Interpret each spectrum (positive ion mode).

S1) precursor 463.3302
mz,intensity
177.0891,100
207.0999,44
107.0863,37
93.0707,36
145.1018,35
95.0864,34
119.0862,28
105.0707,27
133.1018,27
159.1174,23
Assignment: By mass alone: 159.1174 C12H15+, 145.1018 C11H13+, 133.1018 C10H13+, 119.0862 C9H11+, 107.0863 C8H11+, 105.0707 C8H9+, 95.0864 C7H11+, 93.0707 C7H9+. No confident formula. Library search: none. It comes off at 413 s.

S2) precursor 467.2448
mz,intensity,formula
155.0860,100,C12H11+
129.0704,90,C10H9+
167.0861,87,C13H11+
238.1722,78,C18H22+•
349.2172,72,C24H29O2+ loss of C4H6O4
193.1019,67,C15H13+
181.1017,66,C14H13+
169.1017,61,C13H13+
237.1645,56,C18H21+
221.0970,50,C16H13O+
Assignment: [M+H-2H2O]+ of C28H38O8; a weak lead is 7-O-succinyl macrolactin A, CC1CCCC=CC=CC(O)CC(O)CC=CC=CC(OC(=O)CCC(=O)O)CC=CC=CC(=O)O1 or something close to it. It comes off at 395 s.
Structure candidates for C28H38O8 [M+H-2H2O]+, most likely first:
- 0.38 7-O-succinyl macrolactin A, CC1CCCC=CC=CC(O)CC(O)CC=CC=CC(OC(=O)CCC(=O)O)CC=CC=CC(=O)O1
- 0.62 none of these

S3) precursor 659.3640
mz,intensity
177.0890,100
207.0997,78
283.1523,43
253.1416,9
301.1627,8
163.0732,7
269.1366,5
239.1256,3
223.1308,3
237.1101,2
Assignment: Ranked ion formulas (unconfirmed): C31H56NaO13+ 0.27. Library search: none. It comes off at 398 s.

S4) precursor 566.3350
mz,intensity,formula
185.0967,100,C13H13O+
157.1017,69,C12H13+
133.1017,41,C10H13+
117.0705,39,C9H9+
161.1330,38,C12H17+
105.0706,37,C8H9+
131.0861,34,C10H11+
351.2328,33,
119.0862,33,C9H11+
129.0704,33,C10H9+
Assignment: Best ion formula, uncertain: C30H48NO9+. This ion alone may not settle the call. It comes off at 380 s.

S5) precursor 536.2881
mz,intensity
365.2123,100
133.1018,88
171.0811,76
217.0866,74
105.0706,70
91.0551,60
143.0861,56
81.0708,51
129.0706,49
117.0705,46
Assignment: Ranked ion formulas (unconfirmed): C28H42NO9+ 0.85. If C28H42NO9+: assigned ions: 217.0866 C13H13O3+, 171.0811 C12H11O+, 143.0861 C11H11+, 133.1018 C10H13+, 129.0706 C10H9+, 117.0705 C9H9+, 105.0706 C8H9+, 91.0551 C7H7+, 81.0708 C6H9+. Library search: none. It comes off at 389 s.

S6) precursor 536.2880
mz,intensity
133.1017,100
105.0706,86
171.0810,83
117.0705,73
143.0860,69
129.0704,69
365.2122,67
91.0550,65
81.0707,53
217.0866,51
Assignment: Ranked ion formulas (unconfirmed): C28H42NO9+ 0.88. If C28H42NO9+: assigned ions: 217.0866 C13H13O3+, 171.0810 C12H11O+, 143.0860 C11H11+, 133.1017 C10H13+, 129.0704 C10H9+, 117.0705 C9H9+, 105.0706 C8H9+, 91.0550 C7H7+, 81.0707 C6H9+. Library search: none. It comes off at 392 s.

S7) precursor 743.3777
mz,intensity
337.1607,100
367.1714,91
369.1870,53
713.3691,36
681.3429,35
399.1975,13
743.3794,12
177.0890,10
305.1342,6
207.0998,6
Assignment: Neutral losses: CH2O to 713.3691. Ranked ion formulas (unconfirmed): C42H56NaO10+ 0.12. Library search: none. It comes off at 384 s.

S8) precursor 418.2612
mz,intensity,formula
79.0551,100,C6H7+
107.0499,98,C7H7O+
93.0707,90,C7H9+
131.0861,83,C10H11+
183.0812,69,C13H11O+
149.0967,68,C10H13O+
105.0707,62,C8H9+
129.0705,61,C10H9+
155.0860,60,C12H11+
117.0706,58,C9H9+
Assignment: Likely formula C24H32O5 ([M+NH4]+, ion C24H36NO5+). It comes off at 389 s.

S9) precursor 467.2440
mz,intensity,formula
155.0860,100,C12H11+
167.0861,90,C13H11+
129.0705,88,C10H9+
349.2174,88,C24H29O2+ loss of C4H6O4
193.1019,70,C15H13+
169.1017,67,C13H13+
181.1017,65,C14H13+
238.1723,64,C18H22+•
143.0861,55,C11H11+
467.2415,49,C28H35O6+ precursor
Assignment: Likely formula C28H38O8 ([M+H-2H2O]+, ion C28H35O6+). It comes off at 386 s.
Structure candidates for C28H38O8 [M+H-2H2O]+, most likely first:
- 0.38 7-O-succinyl macrolactin A, CC1CCCC=CC=CC(O)CC(O)CC=CC=CC(OC(=O)CCC(=O)O)CC=CC=CC(=O)O1
- 0.62 none of these

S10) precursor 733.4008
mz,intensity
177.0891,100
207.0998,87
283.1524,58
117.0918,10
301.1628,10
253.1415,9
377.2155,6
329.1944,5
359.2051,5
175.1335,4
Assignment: By mass alone: 117.0918 C6H13O2+. Ranked ion formulas (unconfirmed): C34H62NaO15+ 0.30. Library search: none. It comes off at 414 s.

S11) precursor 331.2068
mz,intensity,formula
331.2064,100,C24H27O+ precursor
98.9850,26,
313.1960,15,C24H25+ loss of H2O
303.2107,12,
95.0864,10,C7H11+
163.0735,8,
109.1019,8,C8H13+
275.1441,7,C20H19O+ loss of C4H8
121.1021,7,C9H13+
107.0864,7,C8H11+
Assignment: The ion is C24H27O+. This ion alone may not settle the call. It comes off at 396 s.

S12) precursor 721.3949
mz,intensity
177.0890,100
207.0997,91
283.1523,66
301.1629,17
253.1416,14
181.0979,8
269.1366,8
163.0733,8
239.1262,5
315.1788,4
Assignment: Ranked ion formulas (unconfirmed): C40H58NaO10+ 0.44. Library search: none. It comes off at 403 s.

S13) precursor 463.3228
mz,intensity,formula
177.0890,100,
207.0997,43,
95.0863,31,C7H11+
107.0863,25,C8H11+
145.1017,23,C11H13+
93.0707,21,C7H9+
133.1017,18,C10H13+
185.1331,18,C14H17+
105.0706,18,C8H9+
121.1018,18,C9H13+
Assignment: Best ion formula, uncertain: C31H43O3+. A better scan would help confirm this. It comes off at 411 s.

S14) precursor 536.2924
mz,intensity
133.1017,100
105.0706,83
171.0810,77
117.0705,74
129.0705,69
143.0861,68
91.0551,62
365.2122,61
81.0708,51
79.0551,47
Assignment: By mass alone: 143.0861 C11H11+, 133.1017 C10H13+, 129.0705 C10H9+, 117.0705 C9H9+, 105.0706 C8H9+, 91.0551 C7H7+, 81.0708 C6H9+, 79.0551 C6H7+. Ranked ion formulas (unconfirmed): C25H48NO7P2+ 0.41; C34H38N3O3+ 0.27. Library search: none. It comes off at 391 s.

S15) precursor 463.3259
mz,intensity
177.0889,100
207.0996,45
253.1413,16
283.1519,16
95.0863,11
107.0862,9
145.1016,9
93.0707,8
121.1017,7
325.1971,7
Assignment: By mass alone: 145.1016 C11H13+, 121.1017 C9H13+, 107.0862 C8H11+, 95.0863 C7H11+, 93.0707 C7H9+. No confident formula. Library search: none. It comes off at 412 s.

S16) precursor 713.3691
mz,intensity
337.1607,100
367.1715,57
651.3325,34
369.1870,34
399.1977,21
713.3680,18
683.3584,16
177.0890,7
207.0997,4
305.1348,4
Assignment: Neutral losses: CH2O to 683.3584. Ranked ion formulas (unconfirmed): C41H54NaO9+ 0.41. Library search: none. It comes off at 401 s.

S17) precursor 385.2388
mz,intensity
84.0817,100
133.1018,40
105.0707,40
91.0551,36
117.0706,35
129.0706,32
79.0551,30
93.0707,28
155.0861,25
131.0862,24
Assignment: By mass alone: 155.0861 C12H11+, 133.1018 C10H13+, 131.0862 C10H11+, 129.0706 C10H9+, 117.0706 C9H9+, 105.0707 C8H9+, 93.0707 C7H9+, 91.0551 C7H7+, 84.0817 C5H10N+, 79.0551 C6H7+. No confident formula. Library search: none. It comes off at 418 s.

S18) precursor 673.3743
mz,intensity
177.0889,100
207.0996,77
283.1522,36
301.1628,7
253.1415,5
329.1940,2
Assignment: Ranked ion formulas (unconfirmed): C39H54NaO8+ 0.19. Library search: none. It comes off at 410 s.

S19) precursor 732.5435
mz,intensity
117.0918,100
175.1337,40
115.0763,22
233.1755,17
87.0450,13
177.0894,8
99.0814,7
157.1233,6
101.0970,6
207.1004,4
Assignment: By mass alone: 157.1233 C9H17O2+, 117.0918 C6H13O2+, 115.0763 C6H11O2+, 101.0970 C6H13O+, 99.0814 C6H11O+, 87.0450 C4H7O2+. No confident formula. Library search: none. It comes off at 416 s.

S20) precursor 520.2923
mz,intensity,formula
349.2173,100,
93.0707,97,C7H9+
79.0551,85,C6H7+
155.0860,83,C12H11+
129.0705,83,C10H9+
131.0861,83,C10H11+
239.1074,81,C16H15O2+
181.1017,81,C14H13+
169.1018,78,C13H13+
167.0862,74,C13H11+
Assignment: Likely formula C28H38O8 ([M+NH4]+, ion C28H42NO8+). It comes off at 399 s.
Structure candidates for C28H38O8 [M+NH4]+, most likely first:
- 0.48 7-O-succinyl macrolactin A, CC1CCCC=CC=CC(O)CC(O)CC=CC=CC(OC(=O)CCC(=O)O)CC=CC=CC(=O)O1
- 0.52 none of these

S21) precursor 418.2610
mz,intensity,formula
107.0863,100,C8H11+
383.2228,75,C24H31O4+ loss of H2O + NH3
79.0551,67,C6H7+
365.2123,65,C24H29O3+ loss of 2 H2O + NH3
105.0707,50,C8H9+
91.0551,46,C7H7+
149.0967,45,C10H13O+
129.0705,41,C10H9+
93.0707,40,C7H9+
131.0862,39,C10H11+
Assignment: Likely formula C24H32O5 ([M+NH4]+, ion C24H36NO5+). It comes off at 412 s.

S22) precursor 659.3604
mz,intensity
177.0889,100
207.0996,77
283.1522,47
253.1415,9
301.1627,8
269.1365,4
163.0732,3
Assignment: Ranked ion formulas (unconfirmed): C38H52NaO8+ 0.09. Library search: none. It comes off at 399 s.

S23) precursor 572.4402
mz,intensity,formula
89.0606,100,C4H9O2+
133.0865,66,C6H13O3+
85.1021,37,C6H13+
177.1129,22,C8H17O4+
555.4121,12,C28H59O10+ loss of NH3
117.0917,9,C6H13O2+
87.0450,7,C4H7O2+
83.0865,7,C6H11+
229.2169,7,C14H29O2+
141.1643,7,C10H21+
Assignment: [M+NH4]+ of C28H58O10; a weak lead is CCCCCCCCCCOCCOCCOCCOCCOCCOCCOCCOCCOCCO or something close to it. It comes off at 426 s.
Structure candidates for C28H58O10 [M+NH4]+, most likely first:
- 0.56 CCCCCCCCCCOCCOCCOCCOCCOCCOCCOCCOCCOCCO
- 0.03 CC(C)CCCCCCCOCCOCCOCCOCCOCCOCCOCCOCCOCCO
- 0.41 none of these

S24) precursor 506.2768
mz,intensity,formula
93.0707,100,C7H9+
349.2172,91,C24H29O2+ loss of C3H11NO6
367.2281,84,C24H31O3+ loss of C3H9NO5
155.0861,83,C12H11+
79.0551,81,C6H7+
129.0704,80,C10H9+
105.0706,76,C8H9+
131.0861,73,C10H11+
121.1018,72,C9H13+
117.0706,70,C9H9+
Assignment: Tentatively 7-o-malonyl macrolactin A, CC1CCCC=CC=CC(O)CC(O)CC=CC=CC(OC(=O)CC(=O)O)CC=CC=CC(=O)O1 (C27H36O8, [M+NH4]+). It comes off at 388 s.
Structure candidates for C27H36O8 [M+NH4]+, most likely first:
- 0.60 7-o-malonyl macrolactin A, CC1CCCC=CC=CC(O)CC(O)CC=CC=CC(OC(=O)CC(=O)O)CC=CC=CC(=O)O1
- 0.40 none of these

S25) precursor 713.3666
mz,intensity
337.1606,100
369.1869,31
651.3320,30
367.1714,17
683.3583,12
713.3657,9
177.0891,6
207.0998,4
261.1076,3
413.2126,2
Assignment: Neutral losses: CH2O to 683.3583. Ranked ion formulas (unconfirmed): C41H54NaO9+ 0.15. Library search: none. It comes off at 395 s.

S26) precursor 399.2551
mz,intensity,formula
296.2959,100,
105.0707,51,C8H9+
117.0707,48,C9H9+
91.0551,46,C7H7+
81.0708,44,C6H9+
129.0706,42,C10H9+
79.0552,38,C6H7+
183.0814,33,C13H11O+
93.0708,32,C7H9+
147.1174,30,C11H15+
Assignment: Likely formula C25H34O4 ([M+H]+, ion C25H35O4+). It comes off at 426 s.

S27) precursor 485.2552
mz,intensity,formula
239.1074,100,C16H15O2+
193.1019,85,C15H13+
221.0969,83,C16H13O+
167.0861,75,C13H11+
155.0861,69,C12H11+
181.1018,64,C14H13+
129.0704,59,C10H9+
349.2171,54,C24H29O2+ loss of C4H8O5
169.1017,53,C13H13+
131.0861,52,C10H11+
Assignment: Best ion formula, uncertain: C28H37O7+. It comes off at 386 s.
Structure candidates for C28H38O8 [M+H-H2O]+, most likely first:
- 0.24 7-O-succinyl macrolactin A, CC1CCCC=CC=CC(O)CC(O)CC=CC=CC(OC(=O)CCC(=O)O)CC=CC=CC(=O)O1
- 0.76 none of these

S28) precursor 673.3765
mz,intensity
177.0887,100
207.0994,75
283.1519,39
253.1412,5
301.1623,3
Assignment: Ranked ion formulas (unconfirmed): C36H58NaO8S+ 0.17. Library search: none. It comes off at 403 s.

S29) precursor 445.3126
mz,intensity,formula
177.0890,100,
445.3134,76,C31H41O2+ precursor
145.1017,69,C11H13+
107.0863,63,C8H11+
95.0863,51,C7H11+
93.0707,51,C7H9+
159.1174,50,C12H15+
121.1018,47,C9H13+
105.0706,44,C8H9+
119.0861,42,C9H11+
Assignment: Best ion formula, uncertain: C31H41O2+. It comes off at 407 s.

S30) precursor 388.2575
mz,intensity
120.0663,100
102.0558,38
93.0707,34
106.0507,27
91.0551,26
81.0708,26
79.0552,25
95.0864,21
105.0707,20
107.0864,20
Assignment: By mass alone: 120.0663 C4H10NO3+, 107.0864 C8H11+, 106.0507 C3H8NO3+, 105.0707 C8H9+, 102.0558 C4H8NO2+, 95.0864 C7H11+, 93.0707 C7H9+, 91.0551 C7H7+, 81.0708 C6H9+, 79.0552 C6H7+. No confident formula. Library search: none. It comes off at 408 s.

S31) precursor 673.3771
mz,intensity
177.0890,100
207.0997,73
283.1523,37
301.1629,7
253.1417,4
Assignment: Ranked ion formulas (unconfirmed): C32H58NaO13+ 0.25; C36H58NaO8S+ 0.14. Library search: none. It comes off at 398 s.

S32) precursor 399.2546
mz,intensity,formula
81.0708,100,C6H9+
105.0706,83,C8H9+
91.0551,66,C7H7+
129.0705,53,C10H9+
117.0705,51,C9H9+
79.0551,50,C6H7+
147.1173,49,C11H15+
93.0707,49,C7H9+
131.0497,48,C9H7O+
155.0861,48,C12H11+
Assignment: Likely formula C25H34O4 ([M+H]+, ion C25H35O4+). It comes off at 411 s.

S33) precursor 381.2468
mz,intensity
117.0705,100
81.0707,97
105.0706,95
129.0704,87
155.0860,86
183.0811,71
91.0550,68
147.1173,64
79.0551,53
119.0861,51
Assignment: Ranked ion formulas (unconfirmed): C22H37O3S+ 0.75. If C22H37O3S+: main product ions: 183.0811 C13H11O+, 155.0860 C12H11+, 147.1173 C11H15+, 129.0704 C10H9+, 119.0861 C9H11+, 117.0705 C9H9+, 105.0706 C8H9+, 91.0550 C7H7+, 81.0707 C6H9+, 79.0551 C6H7+. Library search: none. It comes off at 425 s.

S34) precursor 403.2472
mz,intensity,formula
105.0706,100,C8H9+
133.1017,88,C10H13+
79.0551,84,C6H7+
91.0551,76,C7H7+
107.0863,74,C8H11+
117.0705,64,C9H9+
129.0704,60,C10H9+
81.0708,55,C6H9+
93.0707,54,C7H9+
131.0861,50,C10H11+
Assignment: Likely formula C24H34O5 ([M+H]+, ion C24H35O5+). It comes off at 403 s.
Structure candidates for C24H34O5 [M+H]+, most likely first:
- 0.16 Macrolactin A, CC1CCCC=CC=CC(O)CC(O)CC=CC=CC(O)CC=CC=CC(=O)O1
- 0.84 none of these

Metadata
The study covers: Epicoccum, Bacillus
Acquired on: Q Exactive
Preparation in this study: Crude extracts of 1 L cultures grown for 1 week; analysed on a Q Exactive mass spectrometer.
Study design: Crude extracts of fungal and bacterial strains isolated from citrus trees under high citrus greening (HLB) pressure were profiled by LC-MS. All strains inhibited Liberibacter crescens in vitro. The design has no replicated comparison groups.
Sample metadata: material: crude extract of culture; time: 1 week
Data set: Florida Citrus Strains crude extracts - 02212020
Tags: citrus
